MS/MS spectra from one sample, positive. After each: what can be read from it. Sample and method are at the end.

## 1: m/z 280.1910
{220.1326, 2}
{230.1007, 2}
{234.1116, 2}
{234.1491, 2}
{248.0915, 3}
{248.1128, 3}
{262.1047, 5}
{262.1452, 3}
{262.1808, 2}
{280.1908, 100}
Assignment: Precursor loses H2O to 262.1808, C2H6O to 234.1491. RT 40 s.

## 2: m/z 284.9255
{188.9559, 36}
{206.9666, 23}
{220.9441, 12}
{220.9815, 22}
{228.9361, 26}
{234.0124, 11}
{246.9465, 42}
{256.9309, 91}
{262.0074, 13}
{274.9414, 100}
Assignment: Reads as inorganic or metal-containing ion. (p = 0.80). RT 34 s.

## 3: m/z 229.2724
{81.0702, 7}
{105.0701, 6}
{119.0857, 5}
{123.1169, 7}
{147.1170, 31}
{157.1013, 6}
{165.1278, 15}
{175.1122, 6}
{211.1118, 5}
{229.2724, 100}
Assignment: Unknown. RT 530 s.

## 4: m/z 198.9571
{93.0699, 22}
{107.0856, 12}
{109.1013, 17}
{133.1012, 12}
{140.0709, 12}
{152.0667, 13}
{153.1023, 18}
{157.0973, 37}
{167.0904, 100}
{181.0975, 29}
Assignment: Unassigned. RT 39 s.

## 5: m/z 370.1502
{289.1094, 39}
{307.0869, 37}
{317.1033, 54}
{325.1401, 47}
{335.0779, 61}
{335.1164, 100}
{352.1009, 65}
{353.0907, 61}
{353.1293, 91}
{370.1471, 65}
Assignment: No annotation. RT 47 s.

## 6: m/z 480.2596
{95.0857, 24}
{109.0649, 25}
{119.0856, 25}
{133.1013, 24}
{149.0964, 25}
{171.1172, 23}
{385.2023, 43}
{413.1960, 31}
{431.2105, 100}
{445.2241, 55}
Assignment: Tentative composition C25H38NO8+. (p = 0.89). RT 524 s.

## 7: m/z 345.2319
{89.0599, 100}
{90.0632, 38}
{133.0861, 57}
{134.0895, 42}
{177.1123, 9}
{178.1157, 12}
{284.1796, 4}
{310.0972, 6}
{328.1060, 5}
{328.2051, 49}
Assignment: Likely heptaethylene glycol, OCCOCCOCCOCCOCCOCCOCCO (C14H30O8, [M+NH4]+). The selected precursor is its M+1 isotope peak. (p = 0.87). RT 175 s.

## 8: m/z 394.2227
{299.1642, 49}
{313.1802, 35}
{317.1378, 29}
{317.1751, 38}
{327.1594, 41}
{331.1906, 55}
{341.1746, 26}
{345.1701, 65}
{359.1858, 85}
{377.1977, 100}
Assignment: Ion C21H32NO6+, likely [M+NH4]+ of C21H28O6; structure open. (p = 0.98). RT 522 s.

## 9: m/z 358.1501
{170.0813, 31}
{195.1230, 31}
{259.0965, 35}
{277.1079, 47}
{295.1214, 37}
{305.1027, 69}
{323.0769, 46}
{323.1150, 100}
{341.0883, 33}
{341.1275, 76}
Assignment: Composition C16H24NO8+; not identified further. (p = 1.00). RT 132 s.

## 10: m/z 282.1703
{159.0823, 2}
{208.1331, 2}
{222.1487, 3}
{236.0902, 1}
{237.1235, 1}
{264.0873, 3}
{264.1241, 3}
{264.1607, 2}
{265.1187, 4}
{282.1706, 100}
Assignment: Composition C15H24NO4+; not identified further. A better scan would help confirm this. RT 41 s.

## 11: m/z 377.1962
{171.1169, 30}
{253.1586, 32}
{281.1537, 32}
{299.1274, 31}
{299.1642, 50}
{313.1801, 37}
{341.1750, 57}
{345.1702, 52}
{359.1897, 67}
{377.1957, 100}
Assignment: Ion C21H29O6+, likely [M+H]+ of C21H28O6; structure open. Likely class: Prenol lipids. (p = 0.85). RT 498 s.

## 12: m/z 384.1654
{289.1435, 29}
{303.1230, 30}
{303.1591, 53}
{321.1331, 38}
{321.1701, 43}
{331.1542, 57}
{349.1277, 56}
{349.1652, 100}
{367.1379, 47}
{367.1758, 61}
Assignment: Ion C18H26NO8+, likely [M+NH4]+ of C18H22O8; structure open. (p = 0.98). RT 361 s.

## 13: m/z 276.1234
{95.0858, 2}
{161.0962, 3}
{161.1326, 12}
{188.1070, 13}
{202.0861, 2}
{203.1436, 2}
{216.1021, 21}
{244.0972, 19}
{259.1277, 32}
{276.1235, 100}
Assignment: Composition C15H18NO4+; not identified further. (p = 0.99). RT 524 s.

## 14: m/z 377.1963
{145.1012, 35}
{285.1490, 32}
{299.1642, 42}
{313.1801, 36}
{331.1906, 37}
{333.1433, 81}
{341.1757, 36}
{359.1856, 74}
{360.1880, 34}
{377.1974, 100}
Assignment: Ion C21H29O6+, likely [M+H]+ of C21H28O6; structure open. (p = 0.88). RT 474 s.

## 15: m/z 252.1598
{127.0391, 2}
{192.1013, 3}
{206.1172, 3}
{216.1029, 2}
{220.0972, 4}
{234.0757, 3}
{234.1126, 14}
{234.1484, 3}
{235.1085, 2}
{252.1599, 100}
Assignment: Tentative composition C14H22NO3+. RT 41 s.

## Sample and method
Source given for the study: Ocean Environmental Samples
Instrument: Q Exactive
Method: Q Exactive
Title: 220420 EcoHABMBARI0421 EnvMetabOrbi
